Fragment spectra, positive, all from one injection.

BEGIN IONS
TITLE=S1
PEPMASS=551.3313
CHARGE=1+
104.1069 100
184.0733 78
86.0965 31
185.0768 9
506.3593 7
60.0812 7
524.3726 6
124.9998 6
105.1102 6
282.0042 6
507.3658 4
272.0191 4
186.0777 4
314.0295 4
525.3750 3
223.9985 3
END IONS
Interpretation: Fragments with one fitting formula: 104.1069 C5H14NO+, 86.0965 C5H12N+, 60.0812 C3H10N+. Formula: undetermined. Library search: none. Retention time: 6.9 min.

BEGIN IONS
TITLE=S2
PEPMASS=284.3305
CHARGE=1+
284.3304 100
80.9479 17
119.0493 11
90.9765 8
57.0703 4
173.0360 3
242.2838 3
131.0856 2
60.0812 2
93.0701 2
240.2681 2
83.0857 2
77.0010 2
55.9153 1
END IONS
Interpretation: Best ion formula, uncertain: C19H42N+. Retention time: 7.2 min.

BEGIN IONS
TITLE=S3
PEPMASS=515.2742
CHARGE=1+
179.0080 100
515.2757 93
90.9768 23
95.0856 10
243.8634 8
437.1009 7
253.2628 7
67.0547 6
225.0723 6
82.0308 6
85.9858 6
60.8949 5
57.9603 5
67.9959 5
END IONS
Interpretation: Fragments with one fitting formula: 95.0856 C7H11+, 67.0547 C5H7+. Formula: undetermined. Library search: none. Retention time: 7.2 min.
